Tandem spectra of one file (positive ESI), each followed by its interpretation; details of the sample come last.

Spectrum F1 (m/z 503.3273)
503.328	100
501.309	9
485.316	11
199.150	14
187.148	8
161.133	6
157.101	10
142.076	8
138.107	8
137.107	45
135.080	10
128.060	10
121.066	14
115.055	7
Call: Precursor loses H2O to 485.316. Small ions: 157.101 C12H13+, 137.107 C8H13N2+, 135.080 C9H11O+. Elutes at 3.5 min.

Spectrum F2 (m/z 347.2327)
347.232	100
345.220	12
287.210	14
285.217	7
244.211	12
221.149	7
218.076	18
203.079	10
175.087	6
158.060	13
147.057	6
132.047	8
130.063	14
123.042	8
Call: No confident match or formula. Elutes at 3.5 min.

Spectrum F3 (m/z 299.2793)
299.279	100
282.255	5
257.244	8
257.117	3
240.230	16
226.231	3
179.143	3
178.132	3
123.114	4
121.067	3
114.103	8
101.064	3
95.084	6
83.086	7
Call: Small ions: 83.086 C6H11+. Elutes at 3.6 min.

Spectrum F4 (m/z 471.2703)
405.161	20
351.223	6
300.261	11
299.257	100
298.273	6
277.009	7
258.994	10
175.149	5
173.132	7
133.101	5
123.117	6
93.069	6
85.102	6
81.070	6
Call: A weak lead: LPG 15:0, C21H43O9P, [M+H]+. Elutes at 3.6 min.

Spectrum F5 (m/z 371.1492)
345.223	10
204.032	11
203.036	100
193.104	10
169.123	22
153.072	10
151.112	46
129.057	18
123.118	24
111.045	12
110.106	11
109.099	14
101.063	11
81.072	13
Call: Fragments: 151.112 C10H15O+, 111.045 C6H7O2+. Ion formula probably C21H23O6+. Much of the strong signal is not assigned to this ion. Elutes at 3.6 min.

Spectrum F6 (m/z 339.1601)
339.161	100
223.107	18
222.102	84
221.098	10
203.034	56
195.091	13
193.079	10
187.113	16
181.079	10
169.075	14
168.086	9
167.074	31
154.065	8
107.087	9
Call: Main product ions: 222.102 C14H12N3+, 169.075 C11H9N2+. Likely formula C22H18N4 ([M+H]+, ion C22H19N4+). Likely class: Indoles and derivatives. Elutes at 3.9 min.
Candidates for C22H18N4 [M+H]+, with the chance of each: 2,5-bis(3-indolylmethyl)pyrazine, c1ccc2c(Cc3cnc(Cc4c[nH]c5ccccc45)cn3)c[nH]c2c1 0.47; none of these 0.53

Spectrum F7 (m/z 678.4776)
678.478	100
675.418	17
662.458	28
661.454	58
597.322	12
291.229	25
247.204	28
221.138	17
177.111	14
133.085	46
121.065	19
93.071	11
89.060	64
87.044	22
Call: Likely formula C35H64O11 ([M+NH4]+, ion C35H68NO11+). Likely class: Phenol ethers. Elutes at 4.5 min.
Candidates for C35H64O11 [M+NH4]+, with the chance of each: CCCCCCCCCc1ccc(OCCOCCOCCOCCOCCOCCOCCOCCOCCOCCO)cc1 0.43; CC(C)CCCCCCc1ccc(OCCOCCOCCOCCOCCOCCOCCOCCOCCOCCO)cc1 0.05; CCCCCCCCCc1ccccc1OCCOCCOCCOCCOCCOCCOCCOCCOCCOCCO 0.04; none of these 0.48

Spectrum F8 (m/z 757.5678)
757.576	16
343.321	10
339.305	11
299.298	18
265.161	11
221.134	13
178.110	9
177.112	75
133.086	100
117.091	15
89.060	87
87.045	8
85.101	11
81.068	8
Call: Likely formula C39H80O13 ([M+H]+, ion C39H81O13+). Likely class: Organooxygen compounds. Elutes at 5.5 min.
Candidates for C39H80O13 [M+H]+, with the chance of each: CCCCCCCCCCCCCCCOCCOCCOCCOCCOCCOCCOCCOCCOCCOCCOCCOCCO 0.18; CCCCCCCCCCCCOCCOCCOCCOCCOCCOCCOCCOCCOCCOCCOCCOCCOC(C)C 0.06; CCCCCCCCCCCCCOCC(C)OCC(C)OCCOCCOCCOCCOCCOCCOCCOCCOCCOCCO (in silico) 0.03; none of these 0.73

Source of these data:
Species: Homo sapiens
MS platform: maXis
Extract: 90% ethanol
Material: feces (swab extract)
Study: AMG 500 09202016
Keywords: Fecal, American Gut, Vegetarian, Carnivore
